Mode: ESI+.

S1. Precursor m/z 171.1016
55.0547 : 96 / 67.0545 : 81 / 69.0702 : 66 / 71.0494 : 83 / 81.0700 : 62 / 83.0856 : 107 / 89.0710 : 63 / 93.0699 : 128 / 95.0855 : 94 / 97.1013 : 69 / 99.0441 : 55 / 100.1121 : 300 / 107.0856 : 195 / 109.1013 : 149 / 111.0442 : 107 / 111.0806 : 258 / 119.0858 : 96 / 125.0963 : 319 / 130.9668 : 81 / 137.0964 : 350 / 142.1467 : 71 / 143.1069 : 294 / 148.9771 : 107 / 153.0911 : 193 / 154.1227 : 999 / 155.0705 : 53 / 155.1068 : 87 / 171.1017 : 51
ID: Ion C9H15O3+, likely [M+H]+ of C9H14O3; structure open. Retention time: 2.7 min.

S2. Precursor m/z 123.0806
55.0547 : 47 (C4H7+) / 56.9653 : 177 / 61.0077 : 16 / 67.0546 : 218 (C5H7+) / 69.0338 : 29 / 70.0129 : 284 / 79.0181 : 802 (C5H3O+) / 79.0544 : 83 (C6H7+) / 80.0495 : 17 / 81.0144 : 26 / 81.0700 : 165 (C6H9+) / 82.0653 : 311 / 83.0605 : 17 / 88.0232 : 248 / 93.0699 : 77 (C7H9+) / 95.0492 : 91 (C6H7O+) / 95.0855 : 281 (C7H11+) / 96.0444 : 51 / 96.0889 : 25 / 97.0284 : 17 / 100.0243 : 101 / 101.0254 : 20 / 105.0700 : 55 (C8H9+) / 118.0351 : 24 / 123.0806 : 999 (C8H11O+ precursor)
ID: Ion C8H11O+, likely [M+H]+ of C8H10O; structure open. Estimated probability 0.85. Retention time: 2.8 min.

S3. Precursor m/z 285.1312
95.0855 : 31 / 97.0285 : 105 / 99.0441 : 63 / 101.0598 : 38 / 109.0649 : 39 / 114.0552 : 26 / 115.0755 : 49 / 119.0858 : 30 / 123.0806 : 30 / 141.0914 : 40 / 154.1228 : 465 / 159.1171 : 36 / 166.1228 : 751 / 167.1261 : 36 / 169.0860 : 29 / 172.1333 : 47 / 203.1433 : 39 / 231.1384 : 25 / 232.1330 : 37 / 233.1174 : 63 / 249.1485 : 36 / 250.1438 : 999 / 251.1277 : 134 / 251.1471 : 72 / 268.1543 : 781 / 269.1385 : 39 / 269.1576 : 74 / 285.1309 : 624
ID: Ion formula C12H22NaO6+; adduct and structure open. Another ion of the same compound would help confirm this. Some main peaks are unassigned, so the spectrum may be mixed. Retention time: 2.9 min.

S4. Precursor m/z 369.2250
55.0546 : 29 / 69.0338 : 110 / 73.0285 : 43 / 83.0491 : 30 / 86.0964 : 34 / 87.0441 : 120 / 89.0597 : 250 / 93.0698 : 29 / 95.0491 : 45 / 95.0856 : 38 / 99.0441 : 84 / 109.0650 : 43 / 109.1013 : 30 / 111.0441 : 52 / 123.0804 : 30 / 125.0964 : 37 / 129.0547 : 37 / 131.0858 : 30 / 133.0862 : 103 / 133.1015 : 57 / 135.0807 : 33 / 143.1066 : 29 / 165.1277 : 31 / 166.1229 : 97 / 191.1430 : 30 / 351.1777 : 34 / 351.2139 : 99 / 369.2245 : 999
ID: Neutral losses: H2O to 351.2139. Small ions: 166.1229 C10H16NO+, 165.1277 C11H17O+, 143.1066 C8H15O2+, 135.0807 C9H11O+, 133.1015 C10H13+, 133.0862 C6H13O3+, 131.0858 C10H11+, 129.0547 C6H9O3+, 125.0964 C8H13O+, 123.0804 C8H11O+, 111.0441 C6H7O2+, 109.1013 C8H13+, 109.0650 C7H9O+, 99.0441 C5H7O2+, 95.0856 C7H11+, 95.0491 C6H7O+, 93.0698 C7H9+, 89.0597 C4H9O2+, 87.0441 C4H7O2+, 86.0964 C5H12N+, 83.0491 C5H7O+, 73.0285 C3H5O2+, 69.0338 C4H5O+, 55.0546 C4H7+. Commonly read as 133.0862 (polyethylene glycol unit), 89.0597 (polyethylene glycol unit), though other structures fit. Formula: undetermined. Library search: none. Retention time: 2.9 min.

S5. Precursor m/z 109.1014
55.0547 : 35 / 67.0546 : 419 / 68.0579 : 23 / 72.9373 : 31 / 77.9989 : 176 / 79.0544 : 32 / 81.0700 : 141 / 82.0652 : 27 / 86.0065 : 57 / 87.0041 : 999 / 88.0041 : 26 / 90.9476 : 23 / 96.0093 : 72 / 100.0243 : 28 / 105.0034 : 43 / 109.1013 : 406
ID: Ion formula C8H13+; adduct and structure open. This scan alone may not settle the call. Some main peaks are unassigned, so the spectrum may be mixed. Retention time: 2.9 min.

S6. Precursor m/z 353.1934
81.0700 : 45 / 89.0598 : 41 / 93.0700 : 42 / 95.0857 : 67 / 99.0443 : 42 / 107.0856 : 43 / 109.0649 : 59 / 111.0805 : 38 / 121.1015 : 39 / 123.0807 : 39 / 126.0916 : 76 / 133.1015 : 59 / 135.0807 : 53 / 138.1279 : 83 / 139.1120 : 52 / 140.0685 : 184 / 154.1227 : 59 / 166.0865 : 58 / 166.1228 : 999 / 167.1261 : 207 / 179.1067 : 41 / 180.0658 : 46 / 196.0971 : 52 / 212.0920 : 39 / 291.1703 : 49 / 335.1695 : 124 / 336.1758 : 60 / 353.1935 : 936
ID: Best ion formula, uncertain: C17H30NaO6+. This spectrum alone may not be enough to confirm it. Some main peaks are unassigned, so the spectrum may be mixed. Retention time: 2.9 min.

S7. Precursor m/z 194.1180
55.0547 : 110 (C4H7+) / 81.0701 : 111 (C6H9+) / 89.0597 : 252 / 93.0699 : 179 (C7H9+) / 95.0856 : 120 (C7H11+) / 97.1012 : 232 (C7H13+) / 98.0600 : 129 (C5H8NO+) / 105.0700 : 106 (C8H9+) / 107.0856 : 279 (C8H11+) / 109.0650 : 198 (C7H9O+) / 119.0857 : 166 (C9H11+) / 121.0650 : 112 (C8H9O+) / 121.1015 : 200 (C9H13+) / 124.1123 : 320 (C8H14N+) / 133.1014 : 106 (C10H13+) / 135.0444 : 189 (C8H7O2+) / 135.0807 : 186 (C9H11O+) / 135.1172 : 185 (C10H15+) / 138.1281 : 446 (C9H16N+) / 149.0961 : 163 (C10H13O+) / 152.1072 : 229 (C9H14NO+) / 154.1229 : 174 / 159.1169 : 149 / 166.1228 : 299 (C10H16NO+) / 170.9732 : 205 / 177.0913 : 134 (C11H13O2+) / 177.1275 : 283 / 194.1181 : 999 (C11H16NO2+ precursor)
ID: Best ion formula, uncertain: C11H16NO2+. Estimated probability 0.74. Retention time: 2.8 min.

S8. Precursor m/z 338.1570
93.0699 : 23 (C7H9+) / 95.0490 : 22 (C6H7O+) / 95.0602 : 35 / 95.0855 : 44 (C7H11+) / 97.0646 : 22 (C6H9O+) / 99.0440 : 34 (C5H7O2+) / 119.0855 : 21 (C9H11+) / 120.0808 : 20 (C8H10N+) / 123.0803 : 19 (C8H11O+) / 125.0961 : 23 (C8H13O+) / 126.0917 : 52 (C7H12NO+) / 133.1013 : 20 (C10H13+) / 149.1072 : 27 / 152.0707 : 21 (C8H10NO2+) / 166.0862 : 19 (C9H12NO2+) / 166.1224 : 22 (C10H16NO+) / 167.0702 : 36 (C9H11O3+) / 167.1178 : 76 / 182.0817 : 20 (C9H12NO3+) / 185.0423 : 21 (C6H10NaO5+) / 196.0972 : 29 (C10H14NO3+) / 248.1257 : 110 (C12H19NNaO3+) / 249.1591 : 22 / 289.1539 : 22 / 320.1479 : 27 (C15H23NNaO5+) / 321.1834 : 19 / 321.2168 : 29 / 338.1571 : 999 (C15H25NNaO6+ precursor)
ID: Ion C15H25NNaO6+, likely [M+Na]+ of C15H25NO6; structure open. This scan alone may not settle the call. Estimated probability 0.87. Retention time: 2.8 min.

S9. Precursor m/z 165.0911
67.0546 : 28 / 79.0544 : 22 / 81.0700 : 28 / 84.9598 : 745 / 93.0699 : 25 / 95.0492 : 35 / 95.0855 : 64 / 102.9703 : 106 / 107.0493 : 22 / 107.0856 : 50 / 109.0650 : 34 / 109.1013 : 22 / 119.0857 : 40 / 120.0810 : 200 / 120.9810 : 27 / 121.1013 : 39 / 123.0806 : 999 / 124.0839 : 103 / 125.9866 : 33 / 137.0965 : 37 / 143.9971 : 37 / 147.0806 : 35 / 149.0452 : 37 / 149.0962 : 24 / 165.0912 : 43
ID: Neutral losses: C2H2O to 123.0806. Small ions: 123.0806 C8H11O+, 120.0810 C8H10N+, 95.0855 C7H11+. Commonly read as 120.0810 (phenylalanine immonium), though other structures fit. Formula: undetermined. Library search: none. Retention time: 2.8 min.

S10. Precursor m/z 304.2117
59.0496 : 999 (C3H7O+) / 71.0495 : 209 (C4H7O+) / 72.0810 : 501 / 81.0702 : 205 (C6H9+) / 95.0492 : 168 (C6H7O+) / 97.0650 : 180 (C6H9O+) / 99.0440 : 530 (C5H7O2+) / 107.0856 : 317 (C8H11+) / 109.0651 : 201 (C7H9O+) / 109.1015 : 166 (C8H13+) / 123.0809 : 200 (C8H11O+) / 125.0601 : 207 (C7H9O2+) / 125.0962 : 396 (C8H13O+) / 126.0917 : 163 / 127.0758 : 178 (C7H11O2+) / 136.0761 : 171 / 143.1070 : 255 (C8H15O2+) / 149.0966 : 176 (C10H13O+) / 164.0706 : 708 (C9H10NO2+) / 180.1021 : 417 / 188.0710 : 352 / 205.0974 : 289 / 207.1385 : 220 (C13H19O2+) / 223.1330 : 197 (C13H19O3+) / 225.1485 : 182 (C13H21O3+) / 243.1588 : 399 (C13H23O4+) / 251.1279 : 328 / 269.1387 : 278
ID: Best ion formula, uncertain: C15H30NO5+. This scan alone may not settle the call. Estimated probability 0.75. Retention time: 2.7 min.

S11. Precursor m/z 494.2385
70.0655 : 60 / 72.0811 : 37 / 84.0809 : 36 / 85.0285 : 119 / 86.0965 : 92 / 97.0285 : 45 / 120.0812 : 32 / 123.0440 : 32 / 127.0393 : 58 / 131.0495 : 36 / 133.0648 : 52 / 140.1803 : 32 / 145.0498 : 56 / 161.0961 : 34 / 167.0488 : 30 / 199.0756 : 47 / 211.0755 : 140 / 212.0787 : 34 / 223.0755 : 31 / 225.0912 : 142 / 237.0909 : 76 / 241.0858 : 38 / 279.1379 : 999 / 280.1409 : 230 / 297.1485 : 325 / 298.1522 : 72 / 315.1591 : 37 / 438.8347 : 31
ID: Ion C25H36NO9+, likely [M+NH4]+ of C25H32O9; structure open. Some main peaks are unassigned, so the spectrum may be mixed. Retention time: 2.7 min.

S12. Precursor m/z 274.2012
59.0495 : 121 (C3H7O+) / 67.0545 : 94 (C5H7+) / 71.0494 : 139 (C4H7O+) / 83.0493 : 76 (C5H7O+) / 95.0492 : 145 (C6H7O+) / 95.0855 : 121 (C7H11+) / 97.0648 : 101 (C6H9O+) / 99.0441 : 999 (C5H7O2+) / 107.0855 : 383 (C8H11+) / 109.1013 : 304 (C8H13+) / 111.0806 : 89 (C7H11O+) / 119.0857 : 88 (C9H11+) / 123.0807 : 98 (C8H11O+) / 125.0963 : 782 (C8H13O+) / 135.0805 : 82 (C9H11O+) / 137.0964 : 91 (C9H13O+) / 139.0755 : 79 (C8H11O2+) / 143.1068 : 324 (C8H15O2+) / 153.0911 : 116 / 155.1066 : 200 (C9H15O2+) / 173.1174 : 292 (C9H17O3+) / 181.0861 : 292 / 199.0971 : 193 / 221.1171 : 156 / 223.1331 : 75 / 239.1277 : 276 / 241.1434 : 337 / 274.2016 : 310 (C14H28NO4+ precursor)
ID: Ion C14H28NO4+, likely [M+NH4]+ of C14H24O4; structure open. Estimated probability 0.81. Retention time: 2.8 min.

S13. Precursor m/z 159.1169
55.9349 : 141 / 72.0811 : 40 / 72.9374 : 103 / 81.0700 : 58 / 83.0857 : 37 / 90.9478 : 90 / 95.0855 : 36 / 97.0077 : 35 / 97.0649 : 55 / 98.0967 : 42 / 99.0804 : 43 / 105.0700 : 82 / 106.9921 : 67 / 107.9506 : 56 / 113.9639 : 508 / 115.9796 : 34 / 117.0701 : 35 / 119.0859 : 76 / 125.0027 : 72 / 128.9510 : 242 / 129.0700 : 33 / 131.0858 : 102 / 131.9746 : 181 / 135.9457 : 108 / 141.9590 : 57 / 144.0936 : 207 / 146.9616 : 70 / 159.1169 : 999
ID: Ion formula C12H15+; adduct and structure open. Possibly formed in the source. Retention time: 2.8 min.

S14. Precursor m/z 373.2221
69.0702 : 94 (C5H9+) / 81.0700 : 92 (C6H9+) / 83.0493 : 92 (C5H7O+) / 83.0857 : 67 (C6H11+) / 85.0285 : 84 (C4H5O2+) / 93.0699 : 75 (C7H9+) / 95.0855 : 217 (C7H11+) / 99.0443 : 97 (C5H7O2+) / 107.0857 : 157 (C8H11+) / 109.0649 : 73 (C7H9O+) / 109.1013 : 732 (C8H13+) / 119.0857 : 386 (C9H11+) / 121.1014 : 141 (C9H13+) / 123.0807 : 148 (C8H11O+) / 123.1170 : 75 (C9H15+) / 133.1015 : 260 (C10H13+) / 135.1171 : 999 (C10H15+) / 136.1205 : 113 / 137.0965 : 178 (C9H13O+) / 151.1120 : 71 (C10H15O+) / 151.1482 : 75 (C11H19+) / 175.1484 : 564 (C13H19+) / 176.1519 : 105 / 193.1592 : 680 (C13H21O+) / 194.1626 : 107 / 211.1695 : 302 (C13H23O2+) / 293.1752 : 67 (C17H25O4+) / 321.1700 : 65 (C18H25O5+)
ID: Ion C19H33O7+, likely [M+H]+ of C19H32O7; structure open. Estimated probability 0.97. Retention time: 2.9 min.
Ranked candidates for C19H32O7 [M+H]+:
- CC1=CC(=O)CC(C)(C)C1CCC(C)OC1OC(CO)C(O)C(O)C1O, p=12%
- none of these, p=88%

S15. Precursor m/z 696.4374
73.0650 : 24 / 87.0441 : 180 (C4H7O2+) / 89.0597 : 999 (C4H9O2+) / 90.0631 : 37 / 131.0706 : 33 / 133.0862 : 469 (C6H13O3+) / 134.0896 : 29 / 177.1124 : 77 (C8H17O4+)
ID: [M+NH4]+ of C30H62O16, probably HO-PEG15-OH, OCCOCCOCCOCCOCCOCCOCCOCCOCCOCCOCCOCCOCCOCCOCCO. Estimated probability 0.89. Retention time: 2.9 min.
Ranked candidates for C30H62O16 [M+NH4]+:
- HO-PEG15-OH, OCCOCCOCCOCCOCCOCCOCCOCCOCCOCCOCCOCCOCCOCCOCCO, p=89%
- none of these, p=11%

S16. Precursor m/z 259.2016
154.1227 : 999 (C9H16NO+) / 155.1260 : 110 / 196.1337 : 54 (C11H18NO2+) / 214.1440 : 208 (C11H20NO3+) / 215.1472 : 29
ID: Best ion formula, uncertain: C13H27N2O3+. Class: Carboxylic acids and derivatives. Estimated probability 0.83. Retention time: 2.9 min.
Ranked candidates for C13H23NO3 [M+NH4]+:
- 2-[1-[(butanoylamino)methyl]cyclohexyl]acetic acid, CCCC(=O)NCC1(CC(=O)O)CCCCC1, p=49%
- 2-[1-[(2-methylpropanoylamino)methyl]cyclohexyl]acetic acid, CC(C)C(=O)NCC1(CC(=O)O)CCCCC1, p=3%
- none of these, p=48%

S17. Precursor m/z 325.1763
83.0857 : 28 / 126.0916 : 59 (C7H12NO+) / 136.0760 : 105 (C8H10NO+) / 164.0706 : 999 (C9H10NO2+) / 165.0740 : 95 / 182.0815 : 662 (C9H12NO3+) / 183.0849 : 67
ID: Best ion formula, uncertain: C16H25N2O5+. This spectrum alone may not be enough to confirm it. Estimated probability 0.69. Retention time: 2.9 min.

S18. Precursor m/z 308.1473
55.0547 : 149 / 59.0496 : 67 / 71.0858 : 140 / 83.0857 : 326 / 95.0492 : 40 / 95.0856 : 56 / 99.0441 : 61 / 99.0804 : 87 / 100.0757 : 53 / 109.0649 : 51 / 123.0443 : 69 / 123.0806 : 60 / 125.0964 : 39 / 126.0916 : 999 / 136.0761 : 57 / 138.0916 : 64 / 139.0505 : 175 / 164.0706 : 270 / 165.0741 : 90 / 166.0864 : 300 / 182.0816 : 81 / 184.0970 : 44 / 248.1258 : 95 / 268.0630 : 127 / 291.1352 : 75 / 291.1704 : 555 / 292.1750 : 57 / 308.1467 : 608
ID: Small ions: 138.0916 C8H12NO+, 136.0761 C8H10NO+, 126.0916 C7H12NO+, 123.0806 C8H11O+, 123.0443 C7H7O2+, 109.0649 C7H9O+, 100.0757 C5H10NO+, 99.0804 C6H11O+, 99.0441 C5H7O2+, 95.0856 C7H11+, 83.0857 C6H11+, 71.0858 C5H11+, 59.0496 C3H7O+, 55.0547 C4H7+. Formula: undetermined. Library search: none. Retention time: 2.9 min.

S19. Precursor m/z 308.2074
59.0495 : 478 (C3H7O+) / 71.0858 : 470 (C5H11+) / 81.0700 : 446 (C6H9+) / 83.0855 : 426 (C6H11+) / 85.0648 : 396 (C5H9O+) / 95.0855 : 969 (C7H11+) / 99.0441 : 999 (C5H7O2+) / 99.0804 : 641 (C6H11O+) / 107.0855 : 518 (C8H11+) / 109.0650 : 817 (C7H9O+) / 113.0961 : 645 (C7H13O+) / 119.0856 : 429 (C9H11+) / 123.0806 : 613 (C8H11O+) / 125.0962 : 463 (C8H13O+) / 126.0915 : 946 / 127.1118 : 364 (C8H15O+) / 133.1013 : 403 (C10H13+) / 135.0806 : 375 (C9H11O+) / 137.0961 : 358 (C9H13O+) / 139.0505 : 554 / 149.0961 : 431 (C10H13O+) / 166.0862 : 381 (C9H12NO2+) / 205.1223 : 398 (C13H17O2+) / 248.1256 : 514 / 268.0626 : 686 / 291.1341 : 372 / 291.1717 : 733 / 291.1956 : 562
ID: Best ion formula, uncertain: C14H30NO6+. Estimated probability 0.78. Retention time: 3.0 min.
